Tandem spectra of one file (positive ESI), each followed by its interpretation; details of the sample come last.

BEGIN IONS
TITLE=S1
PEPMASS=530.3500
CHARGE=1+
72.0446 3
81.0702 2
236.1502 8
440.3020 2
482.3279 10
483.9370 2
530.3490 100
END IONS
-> Low-mass fragments fit 81.0702 C6H9+, 72.0446 C3H6NO+. RT 4.4 min.

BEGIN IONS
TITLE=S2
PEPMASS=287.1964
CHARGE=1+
81.0697 10 C6H9+
83.0857 8 C6H11+
84.0808 90 C5H10N+
95.0856 8 C7H11+
107.0849 11 C8H11+
119.0848 10 C9H11+
130.0861 44 C6H12NO2+
137.0595 11 C8H9O2+
224.1657 9
226.1799 11 C13H24NO2+
242.1761 23
245.1540 14
269.1882 11
287.1963 100 C14H27N2O4+ (precursor)
END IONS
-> Ion C14H27N2O4+, likely [M+H]+ of C14H26N2O4; structure open. (p = 0.81). RT 4.3 min.

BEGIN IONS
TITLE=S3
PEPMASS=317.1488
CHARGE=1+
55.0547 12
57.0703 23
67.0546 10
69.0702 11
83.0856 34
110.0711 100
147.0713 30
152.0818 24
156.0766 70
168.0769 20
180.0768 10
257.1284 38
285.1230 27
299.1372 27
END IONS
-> The ion is C17H21N2O4+. A better scan would help confirm this. RT 4.2 min.

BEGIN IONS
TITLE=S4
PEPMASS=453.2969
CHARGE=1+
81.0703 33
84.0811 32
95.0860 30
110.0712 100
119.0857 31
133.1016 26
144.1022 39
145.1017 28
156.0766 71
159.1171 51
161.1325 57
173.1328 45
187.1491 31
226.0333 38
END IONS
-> Formula candidates: C25H37N6O2+ (82% of fragment height). Low-mass fragments fit 173.1328 C13H17+, 161.1325 C12H17+, 159.1171 C12H15+, 156.0766 C6H10N3O2+, 145.1017 C11H13+, 144.1022 C7H14NO2+, 133.1016 C10H13+, 119.0857 C9H11+, 110.0712 C5H8N3+, 95.0860 C7H11+, 84.0811 C5H10N+, 81.0703 C6H9+. RT 4.3 min.

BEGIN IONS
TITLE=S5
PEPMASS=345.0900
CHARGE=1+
228.0477 100 C13H10NOS+
229.0503 7
256.0428 7 C14H10NO2S+
274.0527 16 C14H12NO3S+
345.0915 13 C17H17N2O4S+ (precursor)
END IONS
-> Ion C17H17N2O4S+, likely [M+H]+ of C17H16N2O4S; structure open. A better scan would help confirm this. (p = 0.75). RT 4.4 min.

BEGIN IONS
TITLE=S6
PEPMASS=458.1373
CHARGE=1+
70.0654 10 C4H8N+
81.0699 11 C6H9+
84.0808 16 C5H10N+
95.0854 12 C7H11+
116.0705 28 C5H10NO2+
119.0856 10 C9H11+
121.1010 14 C9H13+
145.1024 12
173.1328 10 C13H17+
228.0477 100 C13H10NOS+
256.0430 24 C14H10NO2S+
274.0528 35 C14H12NO3S+
315.0786 81 C16H15N2O3S+
343.0758 22 C17H15N2O4S+
END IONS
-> Tentative composition C22H24N3O6S+. Class: Carboxylic acids and derivatives. (p = 0.65). RT 4.2 min.
Ranked candidates for C22H23N3O6S [M+H]+: O=C(NC(CO)C(=O)N1CCCC1C(=O)O)C1CSC(c2ccc3ccccc3c2O)=N1 (in silico): 0.16 | none of these: 0.84

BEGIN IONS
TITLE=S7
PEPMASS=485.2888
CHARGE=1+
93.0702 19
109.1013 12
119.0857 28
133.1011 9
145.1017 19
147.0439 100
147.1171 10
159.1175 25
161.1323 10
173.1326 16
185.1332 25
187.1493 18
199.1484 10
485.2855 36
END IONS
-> Low-mass fragments fit 173.1326 C13H17+, 161.1323 C12H17+, 147.1171 C11H15+, 145.1017 C11H13+, 133.1011 C10H13+, 119.0857 C9H11+, 109.1013 C8H13+, 93.0702 C7H9+. RT 4.3 min.

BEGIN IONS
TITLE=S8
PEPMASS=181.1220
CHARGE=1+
56.9652 10
81.0699 5 C6H9+
93.0698 7 C7H9+
95.0854 6 C7H11+
107.0856 15 C8H11+
116.9718 12
121.1011 14 C9H13+
135.1167 30 C10H15+
138.0913 6
139.0749 5 C8H11O2+
140.0684 10
145.1009 6 C11H13+
163.1118 25 C11H15O+
181.1221 100 C11H17O2+ (precursor)
END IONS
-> Likely Dihydroactinidiolide, CC1(C)CCCC2(C)OC(=O)C=C12 (C11H16O2, [M+H]+). (p = 0.86). RT 4.4 min.
Ranked candidates for C11H16O2 [M+H]+: Dihydroactinidiolide, CC1(C)CCCC2(C)OC(=O)C=C12: 0.86 | none of these: 0.14

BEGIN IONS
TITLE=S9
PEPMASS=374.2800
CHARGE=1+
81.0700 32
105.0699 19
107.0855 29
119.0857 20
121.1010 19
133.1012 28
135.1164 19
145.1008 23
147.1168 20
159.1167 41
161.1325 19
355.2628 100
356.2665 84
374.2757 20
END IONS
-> Low-mass fragments fit 161.1325 C12H17+, 159.1167 C12H15+, 147.1168 C11H15+, 145.1008 C11H13+, 135.1164 C10H15+, 133.1012 C10H13+, 121.1010 C9H13+, 119.0857 C9H11+, 107.0855 C8H11+, 105.0699 C8H9+, 81.0700 C6H9+. RT 4.4 min.

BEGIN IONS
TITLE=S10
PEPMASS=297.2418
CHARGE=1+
67.0546 54 C5H7+
69.0701 22 C5H9+
81.0699 77 C6H9+
83.0855 24 C6H11+
93.0698 33 C7H9+
95.0854 100 C7H11+
107.0853 22 C8H11+
109.1010 58 C8H13+
121.1007 31 C9H13+
123.1167 24 C9H15+
135.1169 25 C10H15+
232.9270 20
261.2202 38 C18H29O+
279.2321 78 C18H31O2+
END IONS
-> Tentatively the lipid FA 18:1;O2 (C18H34O4, [M+H-H2O]+). (p = 0.55). RT 4.4 min.

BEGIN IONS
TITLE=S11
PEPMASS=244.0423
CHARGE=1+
105.0694 7
107.0490 31 C7H7O+
123.0439 50 C7H7O2+
133.0646 53
134.0678 9
202.0319 14 C11H8NOS+
216.0478 100 C12H10NOS+
244.0422 82 C13H10NO2S+ (precursor)
END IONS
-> Tentative composition C13H10NO2S+. (p = 0.78). RT 4.2 min.

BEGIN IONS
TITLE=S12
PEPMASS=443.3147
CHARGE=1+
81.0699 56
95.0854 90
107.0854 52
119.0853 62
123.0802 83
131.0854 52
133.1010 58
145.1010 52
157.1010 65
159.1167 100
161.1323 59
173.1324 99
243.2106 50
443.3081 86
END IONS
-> Low-mass fragments fit 173.1324 C13H17+, 161.1323 C12H17+, 159.1167 C12H15+, 157.1010 C12H13+, 145.1010 C11H13+, 133.1010 C10H13+, 131.0854 C10H11+, 123.0802 C8H11O+, 119.0853 C9H11+, 107.0854 C8H11+, 95.0854 C7H11+, 81.0699 C6H9+. RT 4.2 min.

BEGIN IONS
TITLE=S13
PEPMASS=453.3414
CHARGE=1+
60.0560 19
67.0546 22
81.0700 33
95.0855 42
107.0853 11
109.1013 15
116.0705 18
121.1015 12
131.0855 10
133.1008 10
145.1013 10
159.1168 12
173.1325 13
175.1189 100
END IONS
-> Low-mass fragments fit 173.1325 C13H17+, 159.1168 C12H15+, 145.1013 C11H13+, 133.1008 C10H13+, 131.0855 C10H11+, 121.1015 C9H13+, 116.0705 C5H10NO2+, 109.1013 C8H13+, 107.0853 C8H11+, 95.0855 C7H11+, 81.0700 C6H9+, 67.0546 C5H7+. RT 4.4 min.

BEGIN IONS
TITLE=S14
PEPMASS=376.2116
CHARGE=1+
81.0698 11 C6H9+
93.0699 13 C7H9+
95.0856 7 C7H11+
133.0644 14 C9H9O+
134.0602 23 C8H8NO+
216.1017 18 C13H14NO2+
228.0481 13
229.0514 12
267.1742 7 C19H23O+
295.1684 8 C20H23O2+
312.1950 100 C20H26NO2+
313.1747 31
330.2059 57 C20H28NO3+
376.2098 8 C21H30NO5+ (precursor)
END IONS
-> Tentative composition C21H30NO5+. (p = 0.79). RT 4.3 min.

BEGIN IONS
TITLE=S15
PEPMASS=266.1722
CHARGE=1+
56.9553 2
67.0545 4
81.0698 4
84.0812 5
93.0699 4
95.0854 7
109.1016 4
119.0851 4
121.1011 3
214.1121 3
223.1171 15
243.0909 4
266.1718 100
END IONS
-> Low-mass fragments fit 109.1016 C8H13+, 95.0854 C7H11+, 84.0812 C5H10N+, 81.0698 C6H9+, 67.0545 C5H7+. RT 4.4 min.

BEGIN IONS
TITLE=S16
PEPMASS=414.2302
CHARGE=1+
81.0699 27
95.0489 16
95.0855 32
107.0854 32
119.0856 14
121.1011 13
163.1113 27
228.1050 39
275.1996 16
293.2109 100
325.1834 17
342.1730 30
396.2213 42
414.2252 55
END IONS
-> Formula candidates: C21H36NO5S+ (100% of fragment height). If right, neutral C21H35NO5S, [M+H]+. If C21H36NO5S+: assigned ions: 396.2213 C21H34NO4S+, 342.1730 C17H28NO4S+, 325.1834 C18H29O3S+, 293.2109 C18H29O3+, 275.1996 C18H27O2+, 228.1050 C11H18NO2S+, 163.1113 C11H15O+, 121.1011 C9H13+, 119.0856 C9H11+, 107.0854 C8H11+, 95.0855 C7H11+, 95.0489 C6H7O+, 81.0699 C6H9+. RT 4.3 min.

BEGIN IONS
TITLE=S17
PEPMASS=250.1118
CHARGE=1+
69.0700 12 C5H9+
134.0459 8 C5H4N5+
182.0493 100 C6H8N5S+
194.0495 19 C7H8N5S+
206.1908 6
250.1119 46 C11H16N5S+ (precursor)
END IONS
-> [M+H]+ of C11H15N5S; best candidate, uncertain: N-(3-methylbut-2-enyl)-2-methylsulfanyl-7H-purin-6-amine, CSc1nc(NCC=C(C)C)c2[nH]cnc2n1. (p = 0.51). RT 4.2 min.
Ranked candidates for C11H15N5S [M+H]+: N-(3-methylbut-2-enyl)-2-methylsulfanyl-7H-purin-6-amine, CSc1nc(NCC=C(C)C)c2[nH]cnc2n1: 0.51 | none of these: 0.49

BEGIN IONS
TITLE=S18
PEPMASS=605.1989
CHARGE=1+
101.9607 4
116.0163 4
124.0748 4
172.1336 4
179.2206 5
180.1019 100
232.0706 67 C11H13NaO4+•
243.1110 4
285.1249 6 C19H18NaO+
303.1340 16 C19H20NaO2+
303.1704 25 C20H24NaO+
395.1090 7 C20H20NaO7+
605.1985 9 C31H34NaO11+ (precursor)
END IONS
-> Tentative composition C31H34NaO11+. Another ion of the same compound would help confirm this. (p = 0.76). RT 4.4 min.

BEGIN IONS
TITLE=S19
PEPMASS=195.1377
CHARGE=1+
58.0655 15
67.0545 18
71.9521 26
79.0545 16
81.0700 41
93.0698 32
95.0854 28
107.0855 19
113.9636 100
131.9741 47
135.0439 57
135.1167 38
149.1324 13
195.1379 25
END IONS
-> The ion is C12H19O2+. RT 4.4 min.

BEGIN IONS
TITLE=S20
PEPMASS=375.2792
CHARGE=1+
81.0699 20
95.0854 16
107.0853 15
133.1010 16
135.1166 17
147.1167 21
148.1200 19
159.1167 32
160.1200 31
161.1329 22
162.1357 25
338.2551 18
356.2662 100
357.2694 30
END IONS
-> Low-mass fragments fit 161.1329 C12H17+, 159.1167 C12H15+, 147.1167 C11H15+, 135.1166 C10H15+, 133.1010 C10H13+, 107.0853 C8H11+, 95.0854 C7H11+, 81.0699 C6H9+. RT 4.5 min.

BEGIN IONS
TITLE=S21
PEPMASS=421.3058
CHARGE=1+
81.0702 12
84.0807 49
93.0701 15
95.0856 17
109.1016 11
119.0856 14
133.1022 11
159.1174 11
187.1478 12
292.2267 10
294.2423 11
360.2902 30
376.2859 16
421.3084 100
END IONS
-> Formula candidates: C24H41N2O4+ (80% of fragment height). If right, neutral C24H40N2O4, [M+H]+. If C24H41N2O4+: assigned ions: 376.2859 C23H38NO3+, 360.2902 C23H38NO2+, 294.2423 C18H32NO2+, 292.2267 C18H30NO2+, 187.1478 C14H19+, 159.1174 C12H15+, 119.0856 C9H11+, 109.1016 C8H13+, 95.0856 C7H11+, 93.0701 C7H9+, 84.0807 C5H10N+, 81.0702 C6H9+. Losses from the precursor: CH3NO to 376.2859. RT 4.2 min.

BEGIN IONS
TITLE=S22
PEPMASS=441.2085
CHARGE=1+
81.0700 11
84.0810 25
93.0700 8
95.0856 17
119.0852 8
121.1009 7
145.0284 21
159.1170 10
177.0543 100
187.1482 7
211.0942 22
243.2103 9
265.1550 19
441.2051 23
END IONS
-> Low-mass fragments fit 159.1170 C12H15+, 121.1009 C9H13+, 119.0852 C9H11+, 95.0856 C7H11+, 93.0700 C7H9+, 84.0810 C5H10N+, 81.0700 C6H9+. RT 4.3 min.

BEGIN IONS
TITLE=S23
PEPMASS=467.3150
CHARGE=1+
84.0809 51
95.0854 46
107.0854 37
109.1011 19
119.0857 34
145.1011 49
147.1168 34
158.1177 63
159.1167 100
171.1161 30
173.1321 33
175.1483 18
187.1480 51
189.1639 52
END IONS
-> Low-mass fragments fit 173.1321 C13H17+, 171.1161 C13H15+, 159.1167 C12H15+, 158.1177 C8H16NO2+, 147.1168 C11H15+, 145.1011 C11H13+, 119.0857 C9H11+, 109.1011 C8H13+, 107.0854 C8H11+, 95.0854 C7H11+, 84.0809 C5H10N+. RT 4.3 min.

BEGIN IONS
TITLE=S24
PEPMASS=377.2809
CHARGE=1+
67.0546 8 C5H7+
72.0812 12 C4H10N+
79.0547 9 C6H7+
81.0699 11 C6H9+
84.0808 12 C5H10N+
93.0701 9 C7H9+
95.0854 8 C7H11+
109.1013 10 C8H13+
121.1015 8 C9H13+
145.1013 8 C11H13+
206.1897 12 C14H24N+
342.2451 20
359.2679 47 C22H35N2O2+
377.2795 100 C22H37N2O3+ (precursor)
END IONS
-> Tentative composition C22H37N2O3+. (p = 0.72). RT 4.3 min.

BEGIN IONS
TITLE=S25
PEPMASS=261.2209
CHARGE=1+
67.0545 15 C5H7+
81.0700 19 C6H9+
93.0700 19 C7H9+
95.0855 24 C7H11+
105.0696 16 C8H9+
107.0854 15 C8H11+
121.1013 28 C9H13+
133.1013 13 C10H13+
135.1167 22 C10H15+
147.1165 18 C11H15+
159.1171 14 C12H15+
214.2164 52
243.2103 23 C18H27+
261.2209 100 C18H29O+ (precursor)
END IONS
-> The ion is C18H29O+. (p = 1.00). RT 4.4 min.

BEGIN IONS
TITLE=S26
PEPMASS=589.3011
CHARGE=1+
297.1221 8 C17H17N2O3+
299.1375 17 C17H19N2O3+
301.1542 9 C17H21N2O3+
333.1836 21 C23H25O2+
346.1911 45 C22H24N3O+
348.2064 42 C22H26N3O+
392.1972 13 C23H26N3O3+
406.2128 24 C24H28N3O3+
421.2352 14
447.2145 7
464.2175 100 C26H30N3O5+
465.2247 48
466.2296 11
589.3019 17 C33H41N4O6+ (precursor)
END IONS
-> Ion C33H41N4O6+, likely [M+H]+ of C33H40N4O6; structure open. Class: Tetrapyrroles and derivatives. (p = 0.84). RT 4.3 min.
Ranked candidates for C33H40N4O6 [M+H]+: CC=C1C(=CC2=NC(=Cc3[nH]c(CC4NC(=O)C(CC)=C4C)c(C)c3CCC(=O)O)C(CCC(=O)O)=C2C)NC(=O)C1C (in silico): 0.10 | none of these: 0.90

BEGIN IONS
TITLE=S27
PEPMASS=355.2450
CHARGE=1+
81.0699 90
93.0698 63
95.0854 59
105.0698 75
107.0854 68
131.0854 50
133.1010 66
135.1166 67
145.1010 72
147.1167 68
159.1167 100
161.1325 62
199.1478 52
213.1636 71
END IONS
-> Formula candidates: C24H35S+ (96% of fragment height). Low-mass fragments fit 161.1325 C12H17+, 159.1167 C12H15+, 147.1167 C11H15+, 145.1010 C11H13+, 135.1166 C10H15+, 133.1010 C10H13+, 131.0854 C10H11+, 107.0854 C8H11+, 105.0698 C8H9+, 95.0854 C7H11+, 93.0698 C7H9+, 81.0699 C6H9+. RT 4.4 min.

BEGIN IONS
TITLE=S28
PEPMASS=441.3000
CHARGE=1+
81.0702 32 C6H9+
95.0857 39 C7H11+
107.0859 26 C8H11+
109.1017 24 C8H13+
119.0859 32 C9H11+
133.1016 30 C10H13+
137.0595 73 C8H9O2+
145.0286 29 C9H5O2+
147.1170 27 C11H15+
159.1173 25 C12H15+
175.1488 25 C13H19+
177.0545 100 C10H9O3+
187.1489 24 C14H19+
189.1647 24
END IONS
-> Tentative composition C28H41O4+. (p = 0.64). RT 4.3 min.

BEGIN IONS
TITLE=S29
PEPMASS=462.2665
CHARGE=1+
107.0854 14 C8H11+
126.0218 100 C2H8NO3S+
159.1167 19 C12H15+
185.1323 15 C14H17+
199.1477 21 C15H19+
208.0636 29 C7H14NO4S+
209.1324 39 C16H17+
211.1478 12 C16H19+
213.1635 19 C16H21+
227.1430 35 C16H19O+
227.1785 17 C17H23+
319.2416 47 C24H31+
337.2520 84 C24H33O+
462.2667 70 C26H40NO4S+ (precursor)
END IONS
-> Tentative composition C26H40NO4S+. (p = 0.64). RT 4.2 min.

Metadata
Sample origin: Mus musculus
Acquired on: Q Exactive
Time: post stress
Sleep: sleep deprivation
Strain: C57BL/6N
Material: stool
Method: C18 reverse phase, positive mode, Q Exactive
Extract: methanol-water (1:1)
Latitude and longitude as deposited: 42.06 N, 87.67 W
Treatment: BBS (control)
Dataset: ONR Primary - Stool
MassIVE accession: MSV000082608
